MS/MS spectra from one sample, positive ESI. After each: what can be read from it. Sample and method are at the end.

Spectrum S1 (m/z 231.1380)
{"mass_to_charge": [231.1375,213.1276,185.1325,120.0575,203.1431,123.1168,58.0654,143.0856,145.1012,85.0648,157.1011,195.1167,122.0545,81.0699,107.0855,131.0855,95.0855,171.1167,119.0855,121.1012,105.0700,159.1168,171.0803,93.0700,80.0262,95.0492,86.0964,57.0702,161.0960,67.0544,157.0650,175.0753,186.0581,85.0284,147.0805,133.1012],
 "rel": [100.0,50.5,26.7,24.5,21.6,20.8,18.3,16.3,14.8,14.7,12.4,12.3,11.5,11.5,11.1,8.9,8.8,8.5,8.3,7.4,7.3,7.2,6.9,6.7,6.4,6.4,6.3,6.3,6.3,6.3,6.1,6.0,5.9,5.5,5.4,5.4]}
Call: Mass differences fit H2O to 213.1276, CO to 203.1431, 2 H2O to 195.1167, CH2O2 to 185.1325. Small ions: 171.1167 C13H15+, 159.1168 C12H15+, 157.1011 C12H13+, 145.1012 C11H13+, 143.0856 C11H11+, 133.1012 C10H13+, 131.0855 C10H11+, 123.1168 C9H15+, 119.0855 C9H11+, 107.0855 C8H11+, 105.0700 C8H9+, 95.0855 C7H11+, 95.0492 C6H7O+, 93.0700 C7H9+, 86.0964 C5H12N+, 85.0648 C5H9O+, 85.0284 C4H5O2+, 81.0699 C6H9+, 67.0544 C5H7+, 58.0654 C3H8N+, 57.0702 C4H9+. Formula: undetermined. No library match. Retention time: 2.9 min.

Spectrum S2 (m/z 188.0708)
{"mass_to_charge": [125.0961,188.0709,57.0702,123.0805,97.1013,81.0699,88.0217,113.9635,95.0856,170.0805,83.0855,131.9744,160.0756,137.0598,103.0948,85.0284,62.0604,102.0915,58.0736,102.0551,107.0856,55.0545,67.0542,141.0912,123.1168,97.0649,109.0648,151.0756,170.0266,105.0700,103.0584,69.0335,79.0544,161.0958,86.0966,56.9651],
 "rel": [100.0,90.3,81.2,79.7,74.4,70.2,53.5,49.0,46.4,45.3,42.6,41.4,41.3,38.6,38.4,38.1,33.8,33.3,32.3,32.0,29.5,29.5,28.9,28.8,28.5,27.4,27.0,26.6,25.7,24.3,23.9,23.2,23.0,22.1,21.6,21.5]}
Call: Composition C11H10NO2+; not identified further. This scan alone may not settle the call. Much of the strong signal is not assigned to this ion. Retention time: 2.0 min.

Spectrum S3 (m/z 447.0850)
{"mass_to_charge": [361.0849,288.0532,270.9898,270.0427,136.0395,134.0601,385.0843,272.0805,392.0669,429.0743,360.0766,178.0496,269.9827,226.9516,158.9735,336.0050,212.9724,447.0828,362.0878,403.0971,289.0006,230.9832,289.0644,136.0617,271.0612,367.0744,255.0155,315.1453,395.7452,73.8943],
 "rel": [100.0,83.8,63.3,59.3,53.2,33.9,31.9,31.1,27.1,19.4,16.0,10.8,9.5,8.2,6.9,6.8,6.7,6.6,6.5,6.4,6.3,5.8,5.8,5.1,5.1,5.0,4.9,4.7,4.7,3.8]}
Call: Mass differences fit H2O to 429.0743, C3H2O3 to 361.0849. Small ions: 136.0617 C5H6N5+. Formula: undetermined. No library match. Retention time: 1.3 min.

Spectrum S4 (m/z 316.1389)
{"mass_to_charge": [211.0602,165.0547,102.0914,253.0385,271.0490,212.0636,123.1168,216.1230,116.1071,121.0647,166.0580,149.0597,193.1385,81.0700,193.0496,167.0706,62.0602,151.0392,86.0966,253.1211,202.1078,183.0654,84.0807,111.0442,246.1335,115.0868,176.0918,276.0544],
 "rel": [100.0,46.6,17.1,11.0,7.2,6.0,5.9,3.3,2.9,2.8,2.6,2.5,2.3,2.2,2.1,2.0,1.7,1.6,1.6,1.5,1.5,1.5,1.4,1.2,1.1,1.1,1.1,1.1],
 "assignment": ["C10H11O5+ (C4H11NO2 lost)","C9H9O3+ (C5H13NO4 lost)","","","","","C9H15+ (C5H7NO7 lost)","","","","","","","","","","","","","","","","","","","","",""]}
Call: Ion C14H22NO7+, likely [M+NH4]+ of C14H18O7; structure open. Retention time: 2.7 min.

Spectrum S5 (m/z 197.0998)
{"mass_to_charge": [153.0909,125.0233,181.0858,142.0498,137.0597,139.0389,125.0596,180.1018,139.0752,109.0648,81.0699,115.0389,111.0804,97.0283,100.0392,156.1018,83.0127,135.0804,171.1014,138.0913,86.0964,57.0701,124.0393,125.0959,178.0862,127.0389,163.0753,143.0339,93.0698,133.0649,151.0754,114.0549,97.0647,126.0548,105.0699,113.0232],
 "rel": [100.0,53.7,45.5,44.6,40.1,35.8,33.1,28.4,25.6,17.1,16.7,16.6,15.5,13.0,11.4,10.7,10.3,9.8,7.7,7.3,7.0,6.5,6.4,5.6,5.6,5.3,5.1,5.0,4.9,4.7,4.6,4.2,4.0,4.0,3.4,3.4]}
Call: Small ions: 135.0804 C9H11O+, 125.0959 C8H13O+, 111.0804 C7H11O+, 109.0648 C7H9O+, 100.0392 C4H6NO2+, 81.0699 C6H9+, 57.0701 C4H9+. Formula: undetermined. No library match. Retention time: 0.7 min.

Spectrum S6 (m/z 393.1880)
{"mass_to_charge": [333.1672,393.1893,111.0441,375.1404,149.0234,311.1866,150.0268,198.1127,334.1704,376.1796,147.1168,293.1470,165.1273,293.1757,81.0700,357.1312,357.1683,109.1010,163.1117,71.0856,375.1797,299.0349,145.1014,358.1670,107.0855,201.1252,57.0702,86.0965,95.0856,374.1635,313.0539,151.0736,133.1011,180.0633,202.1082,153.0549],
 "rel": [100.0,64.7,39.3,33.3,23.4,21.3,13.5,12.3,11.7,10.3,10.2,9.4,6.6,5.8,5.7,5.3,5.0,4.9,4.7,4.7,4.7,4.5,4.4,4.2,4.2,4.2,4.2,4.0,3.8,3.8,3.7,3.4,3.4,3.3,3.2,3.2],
 "assignment": ["C17H26NaO5+ (C2H4O2 lost)","precursor","C6H7O2+","","C8H5O3+","","","","","","C11H15+","","C11H17O+","C17H25O4+ (C2H5NaO3 lost)","C6H9+","","","C8H13+","C11H15O+","C5H11+","","","C11H13+","","C8H11+","C12H18NaO+ (C7H12O6 lost)","C4H9+","","","","","","","","",""]}
Call: Ion formula probably C19H30NaO7+. Retention time: 3.4 min.

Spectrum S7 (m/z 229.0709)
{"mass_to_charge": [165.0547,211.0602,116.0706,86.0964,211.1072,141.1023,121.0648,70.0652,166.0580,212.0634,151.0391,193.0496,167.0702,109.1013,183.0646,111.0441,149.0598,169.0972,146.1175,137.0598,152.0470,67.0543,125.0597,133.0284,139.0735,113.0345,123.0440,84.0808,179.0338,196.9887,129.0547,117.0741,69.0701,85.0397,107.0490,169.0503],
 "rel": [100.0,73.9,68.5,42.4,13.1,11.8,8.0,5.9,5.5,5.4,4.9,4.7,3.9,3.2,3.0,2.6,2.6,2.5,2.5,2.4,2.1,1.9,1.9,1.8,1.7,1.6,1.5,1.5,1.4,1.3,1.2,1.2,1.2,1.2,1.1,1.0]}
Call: Mass differences fit H2O to 211.0602, CH2O2 + H2O to 165.0547. Small ions: 121.0648 C8H9O+, 70.0652 C4H8N+. Formula: undetermined. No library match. Retention time: 0.9 min.

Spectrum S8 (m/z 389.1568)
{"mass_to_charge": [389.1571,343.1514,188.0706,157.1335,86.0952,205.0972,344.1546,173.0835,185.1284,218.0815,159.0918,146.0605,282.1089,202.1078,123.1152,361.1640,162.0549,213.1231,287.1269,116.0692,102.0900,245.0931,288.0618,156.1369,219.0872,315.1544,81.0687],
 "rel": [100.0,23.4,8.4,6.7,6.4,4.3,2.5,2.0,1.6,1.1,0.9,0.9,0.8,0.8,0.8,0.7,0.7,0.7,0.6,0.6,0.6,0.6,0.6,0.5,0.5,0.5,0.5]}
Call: Mass differences fit CH2O2 to 343.1514. Candidate ion formulas, none certain: C17H21N6O5+ (80% of fragment height). If right, neutral C17H20N6O5, [M+H]+. If C17H21N6O5+: fragment formulas: 343.1514 C16H19N6O3+, 218.0815 C12H12NO3+, 205.0972 C11H13N2O2+, 188.0706 C11H10NO2+, 185.1284 C9H17N2O2+. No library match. Retention time: 3.3 min.

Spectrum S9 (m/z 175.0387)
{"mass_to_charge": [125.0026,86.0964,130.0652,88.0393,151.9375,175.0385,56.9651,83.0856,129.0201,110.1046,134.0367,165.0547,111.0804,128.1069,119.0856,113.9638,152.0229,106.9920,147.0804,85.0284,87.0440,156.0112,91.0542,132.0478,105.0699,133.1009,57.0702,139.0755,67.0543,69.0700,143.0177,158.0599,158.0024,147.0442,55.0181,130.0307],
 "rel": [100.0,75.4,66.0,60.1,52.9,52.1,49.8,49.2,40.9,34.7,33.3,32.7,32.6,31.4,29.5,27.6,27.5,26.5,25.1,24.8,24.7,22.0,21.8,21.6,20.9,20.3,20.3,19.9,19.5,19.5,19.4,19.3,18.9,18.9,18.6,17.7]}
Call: Mass differences fit CO to 147.0442. Small ions: 67.0543 C5H7+, 55.0181 C3H3O+. Formula: undetermined. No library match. Retention time: 1.0 min.

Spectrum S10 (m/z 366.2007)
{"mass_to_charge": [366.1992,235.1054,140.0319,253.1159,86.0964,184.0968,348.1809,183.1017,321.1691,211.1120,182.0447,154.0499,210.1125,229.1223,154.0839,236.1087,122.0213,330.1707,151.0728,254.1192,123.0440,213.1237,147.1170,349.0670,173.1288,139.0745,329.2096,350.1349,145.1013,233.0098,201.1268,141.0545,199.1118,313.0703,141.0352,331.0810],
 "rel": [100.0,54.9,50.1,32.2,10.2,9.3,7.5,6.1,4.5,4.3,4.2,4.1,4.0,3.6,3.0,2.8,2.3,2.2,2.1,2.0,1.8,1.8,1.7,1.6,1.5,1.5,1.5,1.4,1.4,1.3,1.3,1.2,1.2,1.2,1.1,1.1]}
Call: Small ions: 154.0499 C7H8NO3+, 86.0964 C5H12N+. Often a marker: 86.0964 (leucine or isoleucine immonium); isomers are possible. Formula: undetermined. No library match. Retention time: 3.3 min.

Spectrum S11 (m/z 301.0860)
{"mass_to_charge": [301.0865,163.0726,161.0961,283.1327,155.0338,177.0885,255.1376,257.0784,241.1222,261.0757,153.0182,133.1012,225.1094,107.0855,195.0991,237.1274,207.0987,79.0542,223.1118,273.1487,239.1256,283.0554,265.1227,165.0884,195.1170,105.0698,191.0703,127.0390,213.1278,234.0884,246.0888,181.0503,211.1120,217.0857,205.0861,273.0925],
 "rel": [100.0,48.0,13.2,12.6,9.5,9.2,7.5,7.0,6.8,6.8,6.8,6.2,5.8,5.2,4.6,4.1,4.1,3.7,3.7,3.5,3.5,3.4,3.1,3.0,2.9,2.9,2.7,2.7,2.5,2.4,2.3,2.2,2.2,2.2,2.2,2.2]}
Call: Ion formula probably C20H13O3+. This ion alone may not settle the call. Retention time: 3.6 min.

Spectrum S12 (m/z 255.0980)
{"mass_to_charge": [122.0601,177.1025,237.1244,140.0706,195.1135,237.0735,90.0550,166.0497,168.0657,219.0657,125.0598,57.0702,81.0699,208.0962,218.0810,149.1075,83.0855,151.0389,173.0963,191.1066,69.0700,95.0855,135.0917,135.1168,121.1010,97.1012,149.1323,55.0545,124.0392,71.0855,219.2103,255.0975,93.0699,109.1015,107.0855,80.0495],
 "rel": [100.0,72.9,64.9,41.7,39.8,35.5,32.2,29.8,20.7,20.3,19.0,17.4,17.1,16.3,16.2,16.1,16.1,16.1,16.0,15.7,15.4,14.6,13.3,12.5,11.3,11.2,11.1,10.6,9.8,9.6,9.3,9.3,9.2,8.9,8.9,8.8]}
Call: Small ions: 168.0657 C8H10NO3+, 149.1075 C9H13N2+, 140.0706 C7H10NO2+, 135.1168 C10H15+, 135.0917 C8H11N2+, 125.0598 C7H9O2+, 124.0392 C6H6NO2+, 122.0601 C7H8NO+, 109.1015 C8H13+, 107.0855 C8H11+, 97.1012 C7H13+, 95.0855 C7H11+, 93.0699 C7H9+, 90.0550 C3H8NO2+, 83.0855 C6H11+, 81.0699 C6H9+, 80.0495 C5H6N+, 71.0855 C5H11+, 69.0700 C5H9+, 57.0702 C4H9+, 55.0545 C4H7+. Formula: undetermined. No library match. Retention time: 2.1 min.

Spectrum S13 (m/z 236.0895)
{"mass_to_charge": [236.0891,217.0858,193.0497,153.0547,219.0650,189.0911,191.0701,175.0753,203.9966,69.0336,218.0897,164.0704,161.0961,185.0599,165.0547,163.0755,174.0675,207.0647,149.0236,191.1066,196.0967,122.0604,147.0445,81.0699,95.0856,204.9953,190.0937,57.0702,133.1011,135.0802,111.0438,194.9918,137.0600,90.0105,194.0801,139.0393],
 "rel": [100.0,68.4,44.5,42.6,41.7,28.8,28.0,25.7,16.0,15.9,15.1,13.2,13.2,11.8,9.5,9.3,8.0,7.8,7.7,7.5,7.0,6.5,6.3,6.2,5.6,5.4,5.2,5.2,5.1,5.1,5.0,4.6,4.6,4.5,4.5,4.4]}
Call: Composition C10H15NNaO4+; not identified further. This ion alone may not settle the call. Retention time: 1.6 min.

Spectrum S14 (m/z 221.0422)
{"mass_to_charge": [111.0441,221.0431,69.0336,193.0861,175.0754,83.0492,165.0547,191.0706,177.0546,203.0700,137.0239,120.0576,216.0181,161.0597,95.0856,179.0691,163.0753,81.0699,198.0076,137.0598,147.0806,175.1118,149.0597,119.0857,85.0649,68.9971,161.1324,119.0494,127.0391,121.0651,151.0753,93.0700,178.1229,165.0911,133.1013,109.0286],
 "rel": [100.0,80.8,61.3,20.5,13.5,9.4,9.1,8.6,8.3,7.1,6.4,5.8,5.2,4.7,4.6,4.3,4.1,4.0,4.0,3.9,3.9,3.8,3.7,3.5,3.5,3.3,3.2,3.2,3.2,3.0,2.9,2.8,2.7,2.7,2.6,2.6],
 "assignment": ["C6H7O2+ (C3H3NaO3 lost)","precursor","C4H5O+ (C5H5NaO4 lost)","","","C5H7O+ (C4H3NaO4 lost)","","","","","C7H5O3+ (C2H5NaO2 lost)","","","","","","","","","","","","","","","","","","","","","","","","",""]}
Call: Ion formula probably C9H10NaO5+. This scan alone may not settle the call. Retention time: 1.3 min.

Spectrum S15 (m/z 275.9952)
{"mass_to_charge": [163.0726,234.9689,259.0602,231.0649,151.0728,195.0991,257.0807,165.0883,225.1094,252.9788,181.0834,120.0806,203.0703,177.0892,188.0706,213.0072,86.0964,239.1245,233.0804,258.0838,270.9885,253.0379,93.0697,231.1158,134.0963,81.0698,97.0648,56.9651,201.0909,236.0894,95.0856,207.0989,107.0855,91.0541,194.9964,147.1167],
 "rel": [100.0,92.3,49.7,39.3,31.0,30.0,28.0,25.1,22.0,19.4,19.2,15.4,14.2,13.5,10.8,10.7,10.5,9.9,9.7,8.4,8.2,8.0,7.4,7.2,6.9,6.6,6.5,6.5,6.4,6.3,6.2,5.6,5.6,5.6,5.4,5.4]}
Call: Formula: undetermined. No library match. Retention time: 1.9 min.

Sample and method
Source: Alternaria
MS platform: Q Exactive
Study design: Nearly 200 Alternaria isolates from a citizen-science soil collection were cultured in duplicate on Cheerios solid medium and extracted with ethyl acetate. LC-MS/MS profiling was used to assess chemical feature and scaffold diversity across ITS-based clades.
Material: fungal culture extract
Time: 3 weeks
Method: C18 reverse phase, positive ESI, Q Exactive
Extract: ethyl acetate
Project: Chemical and Genetic Fungal Diversity
Repository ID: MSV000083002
